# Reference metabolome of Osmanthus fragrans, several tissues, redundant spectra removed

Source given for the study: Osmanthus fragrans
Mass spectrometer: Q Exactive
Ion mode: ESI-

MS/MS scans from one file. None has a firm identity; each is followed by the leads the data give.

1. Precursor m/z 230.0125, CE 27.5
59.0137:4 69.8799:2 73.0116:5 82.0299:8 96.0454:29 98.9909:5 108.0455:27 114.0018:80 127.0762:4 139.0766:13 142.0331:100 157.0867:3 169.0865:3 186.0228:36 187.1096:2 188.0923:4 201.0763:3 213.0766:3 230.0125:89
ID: [M-H]- of C8H9NO5S; best candidate, uncertain: O=C(O)C1CSC2(C(=O)O)CCC(=O)N12.
Fragment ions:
m/z 59.0137 C2H3O2-
m/z 73.0116 C3H5S-
m/z 82.0299 C4H4NO-
m/z 96.0454 C5H6NO-
m/z 98.9909 C4H3OS-
m/z 108.0455 C6H6NO-
m/z 114.0018 C4H4NOS-
m/z 142.0331 C6H8NOS-
m/z 186.0228 C7H8NO3S-
m/z 230.0125 C8H8NO5S- (precursor)
Ranked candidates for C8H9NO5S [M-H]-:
O=C(O)C1CSC2(C(=O)O)CCC(=O)N12 (0.53)
none of these (0.47)

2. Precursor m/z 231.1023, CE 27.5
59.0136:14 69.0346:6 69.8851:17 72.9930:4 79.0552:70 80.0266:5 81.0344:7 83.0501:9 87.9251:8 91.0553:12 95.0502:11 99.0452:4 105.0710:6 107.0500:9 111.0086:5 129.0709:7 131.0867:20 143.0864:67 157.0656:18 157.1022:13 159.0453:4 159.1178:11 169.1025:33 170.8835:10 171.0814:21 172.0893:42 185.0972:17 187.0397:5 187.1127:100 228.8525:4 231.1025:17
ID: Tentative composition C14H15O3-.
Fragment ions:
m/z 59.0136 C2H3O2-
m/z 69.0346 C4H5O-
m/z 72.9930 C2HO3-
m/z 79.0552 C6H7-
m/z 81.0344 C5H5O-
m/z 83.0501 C5H7O-
m/z 91.0553 C7H7-
m/z 95.0502 C6H7O-
m/z 105.0710 C8H9-
m/z 107.0500 C7H7O-
m/z 111.0086 C5H3O3-
m/z 129.0709 C10H9-
m/z 131.0867 C10H11-
m/z 143.0864 C11H11-
m/z 157.0656 C11H9O-
m/z 157.1022 C12H13-
m/z 159.0453 C10H7O2-
m/z 159.1178 C12H15-
m/z 169.1025 C13H13-
m/z 171.0814 C12H11O-
m/z 172.0893 C12H12O-•
m/z 185.0972 C13H13O-
m/z 187.0397 C11H7O3-
m/z 187.1127 C13H15O-
m/z 231.1025 C14H15O3- (precursor)

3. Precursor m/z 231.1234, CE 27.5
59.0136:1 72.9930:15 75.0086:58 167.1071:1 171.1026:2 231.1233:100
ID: Ion C11H19O5-, likely [M-H]- of C11H20O5; structure open.
Fragment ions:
m/z 72.9930 C2HO3-
m/z 75.0086 C2H3O3-
m/z 231.1233 C11H19O5- (precursor)

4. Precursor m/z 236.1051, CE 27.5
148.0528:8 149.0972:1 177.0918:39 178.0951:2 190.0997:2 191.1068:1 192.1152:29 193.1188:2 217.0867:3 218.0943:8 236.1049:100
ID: Mass differences fit H2O to 218.0943, CO2 to 192.1152.

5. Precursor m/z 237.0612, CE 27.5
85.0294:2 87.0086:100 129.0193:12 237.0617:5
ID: [M-H]- of C8H14O8; best candidate, uncertain: O=C(O)C(=O)CC(O)C(O)C(O)C(O)CO.
Fragment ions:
m/z 87.0086 C3H3O3-
m/z 129.0193 C5H5O4-
m/z 237.0617 C8H13O8- (precursor)
Ranked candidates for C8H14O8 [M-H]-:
O=C(O)C(=O)CC(O)C(O)C(O)C(O)CO (0.52)
3-Deoxy-manno-oct-2-ulosonic acid, O=C(O)C1(O)CC(O)C(O)C(C(O)CO)O1 (0.26)
none of these (0.22)

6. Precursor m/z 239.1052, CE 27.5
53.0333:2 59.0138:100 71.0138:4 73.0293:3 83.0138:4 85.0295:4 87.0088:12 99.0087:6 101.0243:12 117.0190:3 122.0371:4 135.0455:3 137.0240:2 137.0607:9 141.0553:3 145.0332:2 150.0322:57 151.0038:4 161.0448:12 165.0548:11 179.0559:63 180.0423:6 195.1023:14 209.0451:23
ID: Fragments with one fitting formula: 101.0243 C4H5O3-, 99.0087 C4H3O3-, 87.0088 C3H3O3-, 59.0138 C2H3O2-.

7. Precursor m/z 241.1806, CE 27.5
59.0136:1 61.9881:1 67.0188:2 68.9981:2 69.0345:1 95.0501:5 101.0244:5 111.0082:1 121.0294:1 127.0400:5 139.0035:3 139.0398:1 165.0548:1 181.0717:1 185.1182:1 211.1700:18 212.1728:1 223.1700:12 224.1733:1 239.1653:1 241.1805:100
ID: Tentatively the lipid FA 14:1;O (C14H26O3, [M-H]-).
Fragment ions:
m/z 59.0136 C2H3O2-
m/z 67.0188 C4H3O-
m/z 68.9981 C3HO2-
m/z 95.0501 C6H7O-
m/z 101.0244 C4H5O3-
m/z 127.0400 C6H7O3-
m/z 211.1700 C13H23O2-
m/z 223.1700 C14H23O2-
m/z 241.1805 C14H25O3- (precursor)

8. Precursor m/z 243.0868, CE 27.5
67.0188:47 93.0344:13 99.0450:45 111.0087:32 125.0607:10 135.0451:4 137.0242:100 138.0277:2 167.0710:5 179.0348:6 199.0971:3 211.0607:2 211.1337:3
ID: Tentative formulas, best first: C11H15O6- (score 0.61, explains 79%). Top candidate: [M-H]- of C11H16O6. Assuming C11H15O6-: fragment formulas: 179.0348 C9H7O4-, 167.0710 C9H11O3-, 137.0242 C7H5O3-, 135.0451 C8H7O2-, 125.0607 C7H9O2-, 111.0087 C5H3O3-, 99.0450 C5H7O2-, 93.0344 C6H5O-, 67.0188 C4H3O-.

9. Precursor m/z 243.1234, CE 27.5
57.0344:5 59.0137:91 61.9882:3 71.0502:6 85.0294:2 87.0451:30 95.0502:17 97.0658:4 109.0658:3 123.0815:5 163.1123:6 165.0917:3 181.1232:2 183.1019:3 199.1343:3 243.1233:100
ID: Ion C12H19O5-, likely [M-H]- of C12H20O5; structure open.
Fragment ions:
m/z 57.0344 C3H5O-
m/z 59.0137 C2H3O2-
m/z 71.0502 C4H7O-
m/z 87.0451 C4H7O2-
m/z 95.0502 C6H7O-
m/z 97.0658 C6H9O-
m/z 123.0815 C8H11O-
m/z 163.1123 C11H15O-
m/z 243.1233 C12H19O5- (precursor)

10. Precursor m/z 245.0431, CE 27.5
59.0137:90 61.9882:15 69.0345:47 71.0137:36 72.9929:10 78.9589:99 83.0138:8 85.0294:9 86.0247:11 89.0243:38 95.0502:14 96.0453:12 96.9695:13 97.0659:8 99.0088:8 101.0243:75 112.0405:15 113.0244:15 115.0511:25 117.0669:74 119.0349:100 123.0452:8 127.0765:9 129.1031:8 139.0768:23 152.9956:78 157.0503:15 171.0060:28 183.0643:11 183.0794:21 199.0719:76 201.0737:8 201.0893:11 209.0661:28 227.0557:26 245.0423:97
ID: Tentative formulas, best first: C6H14O8P- (score 0.73, explains 47%). Assuming C6H14O8P-: peaks explained: 171.0060 C3H8O6P-, 152.9956 C3H6O5P-, 119.0349 C4H7O4-, 113.0244 C5H5O3-, 101.0243 C4H5O3-, 99.0088 C4H3O3-, 97.0659 C6H9O-, 96.9695 H2O4P-, 95.0502 C6H7O-, 89.0243 C3H5O3-, 85.0294 C4H5O2-, 83.0138 C4H3O2-, 78.9589 O3P-, 72.9929 C2HO3-, 71.0137 C3H3O2-, 69.0345 C4H5O-, 59.0137 C2H3O2-.

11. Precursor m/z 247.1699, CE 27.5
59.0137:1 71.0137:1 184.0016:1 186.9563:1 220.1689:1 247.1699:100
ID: Tentative composition C16H23O2-.

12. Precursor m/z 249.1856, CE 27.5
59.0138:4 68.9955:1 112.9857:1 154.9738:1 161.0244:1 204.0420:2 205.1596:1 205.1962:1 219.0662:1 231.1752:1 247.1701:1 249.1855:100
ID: Ion formula C16H25O2-; adduct and structure open.

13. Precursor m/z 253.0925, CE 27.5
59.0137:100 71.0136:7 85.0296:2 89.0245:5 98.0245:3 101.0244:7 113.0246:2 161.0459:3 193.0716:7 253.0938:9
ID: Ion C9H17O8-, likely [M+CH3COO]- of C7H14O6; structure open. Class: Organooxygen compounds.
Fragment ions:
m/z 59.0137 C2H3O2-
m/z 71.0136 C3H3O2-
m/z 89.0245 C3H5O3-
m/z 101.0244 C4H5O3-
m/z 193.0716 C7H13O6-
m/z 253.0938 C9H17O8- (precursor)
Ranked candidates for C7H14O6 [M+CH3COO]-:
Quebrachitol, COC1C(O)C(O)C(O)C(O)C1O (0.42)
Methyl beta-galactoside, COC1OC(CO)C(O)C(O)C1O (0.06)
6-O-Methyl-galactopyranose, COCC1OC(O)C(O)C(O)C1O (0.05)
none of these (0.47)

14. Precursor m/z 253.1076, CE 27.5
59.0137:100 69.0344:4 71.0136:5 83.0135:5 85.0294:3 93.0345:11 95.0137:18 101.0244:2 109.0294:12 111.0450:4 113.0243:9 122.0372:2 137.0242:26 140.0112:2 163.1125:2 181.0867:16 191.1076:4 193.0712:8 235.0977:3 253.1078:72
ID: Tentative composition C13H17O5-.
Fragment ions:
m/z 59.0137 C2H3O2-
m/z 71.0136 C3H3O2-
m/z 83.0135 C4H3O2-
m/z 93.0345 C6H5O-
m/z 95.0137 C5H3O2-
m/z 109.0294 C6H5O2-
m/z 111.0450 C6H7O2-
m/z 113.0243 C5H5O3-
m/z 137.0242 C7H5O3-
m/z 181.0867 C10H13O3-
m/z 191.1076 C12H15O2-
m/z 253.1078 C13H17O5- (precursor)

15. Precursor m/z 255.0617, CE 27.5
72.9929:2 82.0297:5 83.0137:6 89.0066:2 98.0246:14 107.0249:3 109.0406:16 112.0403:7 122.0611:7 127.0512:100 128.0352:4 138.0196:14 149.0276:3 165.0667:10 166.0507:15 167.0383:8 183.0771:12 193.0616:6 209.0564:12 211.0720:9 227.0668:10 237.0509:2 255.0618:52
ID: Mass differences fit CH2O2 to 209.0564. Tentative formulas, best first: C10H11N2O6- (score 0.85, explains 55%). Assuming C10H11N2O6-: peaks explained: 211.0720 C9H11N2O4-, 209.0564 C9H9N2O4-, 193.0616 C9H9N2O3-, 183.0771 C8H11N2O3-, 166.0507 C8H8NO3-, 165.0667 C8H9N2O2-, 138.0196 C6H4NO3-, 128.0352 C5H6NO3-, 127.0512 C5H7N2O2-, 122.0611 C7H8NO-, 112.0403 C5H6NO2-, 109.0406 C5H5N2O-, 98.0246 C4H4NO2-, 83.0137 C4H3O2-, 82.0297 C4H4NO-.
